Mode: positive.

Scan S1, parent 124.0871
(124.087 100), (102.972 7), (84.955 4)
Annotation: Best ion formula, uncertain: C6H10N3+. This scan alone may not settle the call. tR 0.7 min.

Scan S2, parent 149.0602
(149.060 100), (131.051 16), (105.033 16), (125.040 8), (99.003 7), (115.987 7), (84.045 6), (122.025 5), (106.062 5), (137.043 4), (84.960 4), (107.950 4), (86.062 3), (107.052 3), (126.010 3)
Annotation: Ion C9H9O2+, likely [M+H]+ of C9H8O2; structure open. tR 0.6 min.

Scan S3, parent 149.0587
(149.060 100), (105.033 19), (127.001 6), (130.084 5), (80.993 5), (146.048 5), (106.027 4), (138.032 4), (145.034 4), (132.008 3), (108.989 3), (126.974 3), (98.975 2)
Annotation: The ion is C9H9O2+. This scan alone may not settle the call. tR 1.2 min.

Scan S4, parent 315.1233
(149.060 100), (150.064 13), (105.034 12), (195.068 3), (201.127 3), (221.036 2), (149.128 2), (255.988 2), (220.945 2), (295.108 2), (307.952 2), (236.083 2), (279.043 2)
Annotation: [M+H]+ of C18H18O5, probably Diethylene glycol dibenzoate, O=C(OCCOCCOC(=O)c1ccccc1)c1ccccc1. This scan alone may not settle the call. (p = 0.87). tR 0.6 min.
Assigned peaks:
- 105.034 C7H5O+ benzoyl
- 149.060 C9H9O2+ (*CCOC(=O)c1ccccc1)
Candidates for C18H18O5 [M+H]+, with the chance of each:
- Diethylene glycol dibenzoate, O=C(OCCOCCOC(=O)c1ccccc1)c1ccccc1: 87%
- not listed: 13%

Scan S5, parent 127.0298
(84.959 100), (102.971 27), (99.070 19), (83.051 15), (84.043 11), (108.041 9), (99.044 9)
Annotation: Reads as inorganic or metal-containing ion. (p = 0.80). tR 1.2 min.

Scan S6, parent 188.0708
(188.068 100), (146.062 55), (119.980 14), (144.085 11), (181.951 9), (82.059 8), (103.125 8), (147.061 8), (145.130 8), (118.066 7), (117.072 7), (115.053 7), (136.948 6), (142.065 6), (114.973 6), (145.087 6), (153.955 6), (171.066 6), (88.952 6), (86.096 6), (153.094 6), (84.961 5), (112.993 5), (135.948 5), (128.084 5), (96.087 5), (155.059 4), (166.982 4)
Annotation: Mass differences fit C2H2O to 146.062, CH2O2 to 142.065. Formula candidates: C11H10NO2+ 0.24. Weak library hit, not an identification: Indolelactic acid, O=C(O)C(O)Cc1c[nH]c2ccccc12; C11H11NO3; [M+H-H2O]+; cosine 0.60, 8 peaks. tR 0.9 min.

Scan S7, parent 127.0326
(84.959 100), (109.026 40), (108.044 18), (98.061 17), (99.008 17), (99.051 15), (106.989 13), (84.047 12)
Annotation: Reads as inorganic or metal-containing ion. This scan alone may not settle the call. (p = 0.75). tR 1.3 min.

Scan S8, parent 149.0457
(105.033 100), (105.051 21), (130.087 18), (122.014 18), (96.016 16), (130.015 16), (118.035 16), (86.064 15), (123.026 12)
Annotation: Best ion formula, uncertain: C6H5N4O+. This scan alone may not settle the call. tR 1.1 min.

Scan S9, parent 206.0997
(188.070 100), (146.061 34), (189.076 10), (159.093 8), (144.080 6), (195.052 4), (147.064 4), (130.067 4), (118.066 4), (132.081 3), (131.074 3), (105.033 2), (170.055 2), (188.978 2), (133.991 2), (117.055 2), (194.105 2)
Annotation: Best ion formula, uncertain: C15H12N+. Possibly formed in the source. Much of the strong signal is not assigned to this ion. tR 1.0 min.

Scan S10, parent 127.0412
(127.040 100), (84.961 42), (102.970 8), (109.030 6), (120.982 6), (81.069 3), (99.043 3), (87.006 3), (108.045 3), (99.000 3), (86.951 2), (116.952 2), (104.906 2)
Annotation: Best ion formula, uncertain: C6H7O3+. This scan alone may not settle the call. tR 1.3 min.

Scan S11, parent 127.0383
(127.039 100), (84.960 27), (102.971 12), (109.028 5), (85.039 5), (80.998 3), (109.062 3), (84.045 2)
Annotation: Reads as inorganic or metal-containing ion. (p = 0.80). tR 0.6 min.

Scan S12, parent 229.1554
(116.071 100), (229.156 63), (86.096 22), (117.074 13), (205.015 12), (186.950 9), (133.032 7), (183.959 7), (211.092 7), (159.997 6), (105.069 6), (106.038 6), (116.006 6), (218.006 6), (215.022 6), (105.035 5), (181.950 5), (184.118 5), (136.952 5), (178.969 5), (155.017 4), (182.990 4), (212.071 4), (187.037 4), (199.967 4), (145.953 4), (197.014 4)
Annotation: Ion C11H21N2O3+, likely [M+H]+ of C11H20N2O3; structure open. Likely class: Carboxylic acids and derivatives. (p = 0.80). tR 1.0 min.
Assigned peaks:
- 86.096 C5H12N+
- 105.035 C7H5O+
- 105.069 C8H9+
- 116.071 C5H10NO2+
- 229.156 C11H21N2O3+ (precursor)

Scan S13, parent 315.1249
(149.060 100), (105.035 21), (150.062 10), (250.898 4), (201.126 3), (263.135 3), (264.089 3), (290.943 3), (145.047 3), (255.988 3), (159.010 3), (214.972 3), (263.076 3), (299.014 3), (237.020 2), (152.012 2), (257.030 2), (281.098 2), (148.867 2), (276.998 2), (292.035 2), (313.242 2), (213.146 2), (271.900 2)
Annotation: Ion C18H19O5+, likely [M+H]+ of C18H18O5; structure open. This scan alone may not settle the call. (p = 0.71). tR 1.1 min.
Assigned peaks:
- 105.035 C7H5O+
- 149.060 C9H9O2+
Candidates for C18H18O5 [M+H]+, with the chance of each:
- Diethylene glycol dibenzoate, O=C(OCCOCCOC(=O)c1ccccc1)c1ccccc1: 19%
- not listed: 81%

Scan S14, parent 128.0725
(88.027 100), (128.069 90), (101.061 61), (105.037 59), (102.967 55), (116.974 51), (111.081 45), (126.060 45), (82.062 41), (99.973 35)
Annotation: Best ion formula, uncertain: C6H10NO2+. This scan alone may not settle the call. tR 0.8 min.

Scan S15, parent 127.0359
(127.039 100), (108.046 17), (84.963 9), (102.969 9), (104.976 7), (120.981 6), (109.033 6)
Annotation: Reads as inorganic or metal-containing ion. This scan alone may not settle the call. (p = 0.76). tR 1.2 min.

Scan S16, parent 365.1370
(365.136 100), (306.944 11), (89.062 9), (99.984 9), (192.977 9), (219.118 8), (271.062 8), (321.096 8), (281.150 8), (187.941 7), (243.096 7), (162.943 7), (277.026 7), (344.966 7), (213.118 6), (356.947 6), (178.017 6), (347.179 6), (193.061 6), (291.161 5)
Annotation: Best ion formula, uncertain: C20H22NaO5+. This ion alone may not settle the call. tR 0.6 min.

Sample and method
Species: Homo sapiens
Acquired on: impact
This injection: extract: ethanol-water (9:1); clinical group: healthy; method: C18 reverse phase, ESI positive, Maxis Impact HD; material: feces; time: day 2
Data set: Malawi Legume Study
Tags: Stool, metabolomics
Accession: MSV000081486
